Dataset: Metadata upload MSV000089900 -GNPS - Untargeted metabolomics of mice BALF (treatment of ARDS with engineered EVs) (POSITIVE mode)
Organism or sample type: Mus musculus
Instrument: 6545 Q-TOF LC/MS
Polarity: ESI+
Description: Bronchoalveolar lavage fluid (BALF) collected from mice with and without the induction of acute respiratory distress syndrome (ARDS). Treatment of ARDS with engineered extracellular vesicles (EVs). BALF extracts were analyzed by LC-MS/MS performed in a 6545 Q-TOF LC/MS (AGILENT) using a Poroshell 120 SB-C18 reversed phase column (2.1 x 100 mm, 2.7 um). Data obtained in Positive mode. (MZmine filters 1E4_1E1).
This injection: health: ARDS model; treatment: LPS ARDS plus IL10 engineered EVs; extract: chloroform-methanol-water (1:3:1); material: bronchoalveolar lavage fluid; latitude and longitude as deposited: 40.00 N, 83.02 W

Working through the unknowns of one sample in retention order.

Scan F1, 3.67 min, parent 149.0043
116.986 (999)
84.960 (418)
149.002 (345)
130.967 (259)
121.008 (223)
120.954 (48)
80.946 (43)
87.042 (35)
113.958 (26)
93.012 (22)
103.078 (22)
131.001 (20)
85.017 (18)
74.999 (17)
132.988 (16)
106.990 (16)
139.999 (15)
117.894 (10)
Reads as inorganic or metal-containing ion. Confidence 0.80.

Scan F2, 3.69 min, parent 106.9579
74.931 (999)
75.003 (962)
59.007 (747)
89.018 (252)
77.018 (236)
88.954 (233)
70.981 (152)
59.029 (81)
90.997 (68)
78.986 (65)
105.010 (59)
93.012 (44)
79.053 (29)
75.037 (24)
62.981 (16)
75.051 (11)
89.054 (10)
Neutral losses: CH4O to 74.931, HCl to 70.981.

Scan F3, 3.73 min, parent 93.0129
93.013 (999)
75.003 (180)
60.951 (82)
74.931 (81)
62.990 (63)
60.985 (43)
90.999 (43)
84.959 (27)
Tentative composition CH5N2OS+. A better scan would help confirm this.

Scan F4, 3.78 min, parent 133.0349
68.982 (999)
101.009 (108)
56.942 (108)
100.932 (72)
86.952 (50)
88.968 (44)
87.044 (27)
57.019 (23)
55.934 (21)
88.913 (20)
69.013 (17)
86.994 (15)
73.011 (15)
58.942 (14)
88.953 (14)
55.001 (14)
Reads as magnesium adduct ion (MgC3H9O4+). Confidence 0.74.

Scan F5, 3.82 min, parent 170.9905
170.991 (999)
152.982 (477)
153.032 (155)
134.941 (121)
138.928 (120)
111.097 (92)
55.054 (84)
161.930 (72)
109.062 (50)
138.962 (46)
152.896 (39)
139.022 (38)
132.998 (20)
Reads as inorganic or metal-containing ion. A better scan would help confirm this. Confidence 0.78.

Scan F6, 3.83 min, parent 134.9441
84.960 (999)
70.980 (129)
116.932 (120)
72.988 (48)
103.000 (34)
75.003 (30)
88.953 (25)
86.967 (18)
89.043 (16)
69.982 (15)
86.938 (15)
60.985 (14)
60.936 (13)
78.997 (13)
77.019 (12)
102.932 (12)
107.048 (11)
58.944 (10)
Reads as inorganic or metal-containing ion. Confidence 0.80.

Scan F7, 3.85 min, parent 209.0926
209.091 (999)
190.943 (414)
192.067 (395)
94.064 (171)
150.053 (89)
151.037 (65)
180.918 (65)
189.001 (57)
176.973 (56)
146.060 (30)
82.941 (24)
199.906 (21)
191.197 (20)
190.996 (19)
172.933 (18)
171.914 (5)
C10H13N2O3+; most likely C10H12N2O3 as [M+H]+. No structure assigned.

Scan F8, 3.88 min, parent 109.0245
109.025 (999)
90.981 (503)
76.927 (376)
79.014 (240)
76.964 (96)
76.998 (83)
Neutral losses: CH2O to 79.014, CH4O to 76.998.

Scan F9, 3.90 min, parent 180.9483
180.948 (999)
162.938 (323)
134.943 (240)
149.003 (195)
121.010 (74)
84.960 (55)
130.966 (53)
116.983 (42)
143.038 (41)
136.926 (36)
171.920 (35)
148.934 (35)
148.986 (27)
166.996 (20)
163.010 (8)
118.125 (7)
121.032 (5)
Reads as inorganic or metal-containing ion. Confidence 0.80.

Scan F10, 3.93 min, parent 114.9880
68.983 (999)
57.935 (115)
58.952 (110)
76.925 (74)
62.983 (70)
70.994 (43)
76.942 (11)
Reads as inorganic or metal-containing ion. Confidence 0.80.

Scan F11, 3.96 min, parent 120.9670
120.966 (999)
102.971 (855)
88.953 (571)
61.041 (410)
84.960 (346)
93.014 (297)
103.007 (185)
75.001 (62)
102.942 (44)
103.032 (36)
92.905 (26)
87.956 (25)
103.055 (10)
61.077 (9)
Reads as inorganic or metal-containing ion. Confidence 0.80.

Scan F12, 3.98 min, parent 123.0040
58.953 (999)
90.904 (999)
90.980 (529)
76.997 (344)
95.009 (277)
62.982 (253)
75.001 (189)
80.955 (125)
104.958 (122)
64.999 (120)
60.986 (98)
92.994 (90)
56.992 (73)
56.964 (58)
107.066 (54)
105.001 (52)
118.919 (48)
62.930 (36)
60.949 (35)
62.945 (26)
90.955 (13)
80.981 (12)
Reads as inorganic or metal-containing ion. A better scan would help confirm this. Confidence 0.77.

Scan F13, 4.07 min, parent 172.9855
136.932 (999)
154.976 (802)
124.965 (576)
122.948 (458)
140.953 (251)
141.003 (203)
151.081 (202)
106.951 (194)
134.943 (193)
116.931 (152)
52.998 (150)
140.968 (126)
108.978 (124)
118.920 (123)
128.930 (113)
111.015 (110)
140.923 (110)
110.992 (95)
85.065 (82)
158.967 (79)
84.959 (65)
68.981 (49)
Reads as inorganic or metal-containing ion. Confidence 0.80.

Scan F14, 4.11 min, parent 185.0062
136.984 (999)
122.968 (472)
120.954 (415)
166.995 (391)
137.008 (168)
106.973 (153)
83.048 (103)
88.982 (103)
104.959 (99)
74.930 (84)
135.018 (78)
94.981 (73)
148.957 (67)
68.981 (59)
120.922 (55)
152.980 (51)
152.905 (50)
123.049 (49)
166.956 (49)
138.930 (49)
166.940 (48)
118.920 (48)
Reads as inorganic or metal-containing ion. Confidence 0.80.

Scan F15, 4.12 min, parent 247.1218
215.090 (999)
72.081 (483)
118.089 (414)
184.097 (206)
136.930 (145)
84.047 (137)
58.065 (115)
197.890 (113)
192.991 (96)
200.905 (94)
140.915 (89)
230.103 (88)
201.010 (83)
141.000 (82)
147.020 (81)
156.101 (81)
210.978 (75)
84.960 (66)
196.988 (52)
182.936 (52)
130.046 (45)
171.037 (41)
Tentative composition C12H15N4O2+. This spectrum alone may not be enough to confirm it. Much of the strong signal is not assigned to this ion.
